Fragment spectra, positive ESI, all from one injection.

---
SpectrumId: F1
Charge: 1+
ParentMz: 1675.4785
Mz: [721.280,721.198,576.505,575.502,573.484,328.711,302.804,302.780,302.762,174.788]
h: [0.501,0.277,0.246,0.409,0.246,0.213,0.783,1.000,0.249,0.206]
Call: Ion formula probably C106H196NO12+. Another ion of the same compound would help confirm this. Much of the strong signal is not assigned to this ion. RT = 19.9 min CE 30.

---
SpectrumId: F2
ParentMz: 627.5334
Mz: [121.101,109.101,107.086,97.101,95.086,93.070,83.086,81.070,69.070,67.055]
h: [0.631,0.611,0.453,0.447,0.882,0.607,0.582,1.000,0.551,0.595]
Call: C41H71O4+; most likely C41H72O5 as [M+H-H2O]+. No structure assigned. (p = 0.86). RT = 19.9 min CE 30.
Fragment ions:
  121.101 C9H13+
  109.101 C8H13+
  107.086 C8H11+
  97.101 C7H13+
  95.086 C7H11+
  93.070 C7H9+
  83.086 C6H11+
  81.070 C6H9+
  69.070 C5H9+
  67.055 C5H7+

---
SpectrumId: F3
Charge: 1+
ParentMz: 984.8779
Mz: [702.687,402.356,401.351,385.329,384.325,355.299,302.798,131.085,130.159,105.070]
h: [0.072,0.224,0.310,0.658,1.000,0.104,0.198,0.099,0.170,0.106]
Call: Not annotated. RT = 19.9 min CE 30.

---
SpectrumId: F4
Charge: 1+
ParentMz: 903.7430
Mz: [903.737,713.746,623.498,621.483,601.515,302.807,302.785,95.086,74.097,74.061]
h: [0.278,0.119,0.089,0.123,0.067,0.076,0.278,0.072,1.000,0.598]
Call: Ion formula probably C57H100NaO6+. Another ion of the same compound would help confirm this. Much of the strong signal is not assigned to this ion. The spectrum may be mixed. RT = 19.9 min CE 30.

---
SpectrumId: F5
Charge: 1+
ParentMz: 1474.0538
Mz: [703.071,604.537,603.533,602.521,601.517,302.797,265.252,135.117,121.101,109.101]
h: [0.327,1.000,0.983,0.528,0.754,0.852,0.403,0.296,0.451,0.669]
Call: Unassigned. RT = 19.9 min CE 30.

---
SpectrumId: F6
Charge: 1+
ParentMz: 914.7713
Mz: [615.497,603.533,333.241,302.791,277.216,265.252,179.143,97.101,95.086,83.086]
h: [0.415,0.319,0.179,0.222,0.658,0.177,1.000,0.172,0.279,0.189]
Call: Unassigned. RT = 19.9 min CE 30.

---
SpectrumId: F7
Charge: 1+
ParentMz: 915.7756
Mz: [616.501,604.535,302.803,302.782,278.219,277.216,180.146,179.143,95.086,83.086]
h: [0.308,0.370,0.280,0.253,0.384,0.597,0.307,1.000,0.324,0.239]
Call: No annotation. RT = 19.9 min CE 30.

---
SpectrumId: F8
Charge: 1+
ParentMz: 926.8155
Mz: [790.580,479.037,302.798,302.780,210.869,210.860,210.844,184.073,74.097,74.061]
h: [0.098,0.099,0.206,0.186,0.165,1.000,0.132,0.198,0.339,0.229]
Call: No confident match or formula. RT = 19.9 min CE 30.

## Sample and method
MS platform: Thermo Q Exactive HF-X Orbitrap
Method: data-dependent MS2, positive mode
Run type: pooled QC
Sample metadata: chromatography: Reversed phase; Thermo Accucore C30 (150 x 2.1mm,2.6um); material: Hep3B Cells
Study: Hep3B PNPLA3 wild type and PNPLA3(I148M) lipidomics
Repository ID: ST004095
